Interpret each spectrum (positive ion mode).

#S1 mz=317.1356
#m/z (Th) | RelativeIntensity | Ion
105.0340 | 459 | C7H5O+
111.1197 | 86 | 
124.9710 | 93 | 
136.1199 | 90 | 
149.0587 | 1000 | C9H9O2+
150.0617 | 158 | 
182.0986 | 108 | 
185.0368 | 86 | 
223.2008 | 97 | 
229.1479 | 97 | 
246.0530 | 100 | 
257.0448 | 104 | 
264.1021 | 90 | 
272.0677 | 100 | 
300.1778 | 86 | 
300.2181 | 93 | 
315.0738 | 86 | 
315.1714 | 115 | 
What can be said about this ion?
Tentative composition C18H21O5+. Possibly formed in the source. Retention 3.6 min.

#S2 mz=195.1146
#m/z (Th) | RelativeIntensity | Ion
105.0337 | 1000 | C7H5O+ loss of C3H10N2O
106.0353 | 141 | 
107.0845 | 32 | 
120.0877 | 38 | 
123.0446 | 127 | C7H7O2+ loss of C3H8N2
124.0456 | 25 | 
133.1038 | 42 | 
135.1178 | 145 | 
136.1207 | 25 | 
137.0936 | 28 | 
175.1490 | 51 | 
177.0911 | 78 | 
178.0974 | 21 | 
193.0417 | 25 | 
193.1583 | 26 | 
195.1154 | 89 | 
Annotation?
Tentative composition C10H15N2O2+. This scan alone may not settle the call. Retention 3.9 min.

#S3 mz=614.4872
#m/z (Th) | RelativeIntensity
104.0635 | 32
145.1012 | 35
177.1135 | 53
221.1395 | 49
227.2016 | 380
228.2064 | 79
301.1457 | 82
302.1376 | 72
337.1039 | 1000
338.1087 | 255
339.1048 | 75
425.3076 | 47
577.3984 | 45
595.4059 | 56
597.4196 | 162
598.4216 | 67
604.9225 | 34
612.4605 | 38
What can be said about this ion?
Tentative composition C31H68NO10+. Retention 6.3 min.

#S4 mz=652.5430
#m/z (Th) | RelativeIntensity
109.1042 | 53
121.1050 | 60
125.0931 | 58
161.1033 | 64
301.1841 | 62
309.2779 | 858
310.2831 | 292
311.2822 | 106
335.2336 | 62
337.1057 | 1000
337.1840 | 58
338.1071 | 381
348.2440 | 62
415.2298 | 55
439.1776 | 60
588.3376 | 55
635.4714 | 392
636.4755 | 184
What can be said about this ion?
Tentative composition C39H74NO6+. This scan alone may not settle the call. Retention 7.7 min.

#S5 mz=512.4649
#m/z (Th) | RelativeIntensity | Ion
99.0434 | 64 | C5H7O2+
101.0611 | 66 | 
105.0716 | 43 | 
107.0845 | 40 | 
113.0563 | 61 | 
118.0783 | 40 | 
119.0828 | 86 | 
120.0525 | 43 | 
129.0525 | 68 | C6H9O3+
133.1000 | 89 | C10H13+
153.0895 | 45 | C9H13O2+
175.1124 | 73 | C12H15O+
193.1217 | 380 | C12H17O2+
194.1291 | 114 | 
205.1213 | 43 | C13H17O2+
211.1327 | 1000 | C12H19O3+
212.1384 | 170 | 
222.1588 | 45 | 
Best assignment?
Tentative composition C31H62NO4+. This scan alone may not settle the call. Retention 9.0 min.

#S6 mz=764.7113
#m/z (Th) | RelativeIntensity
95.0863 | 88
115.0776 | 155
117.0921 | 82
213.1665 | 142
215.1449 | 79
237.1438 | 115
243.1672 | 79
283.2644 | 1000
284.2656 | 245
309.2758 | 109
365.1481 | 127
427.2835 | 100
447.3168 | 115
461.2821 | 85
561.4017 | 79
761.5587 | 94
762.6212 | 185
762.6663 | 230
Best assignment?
Tentative composition C48H94NO5+. Retention 9.6 min.

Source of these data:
Organism or sample type: Homo sapiens
MS platform: maXis
Preparation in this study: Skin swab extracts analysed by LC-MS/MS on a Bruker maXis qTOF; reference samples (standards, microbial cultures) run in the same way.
Material: skin swab
Study: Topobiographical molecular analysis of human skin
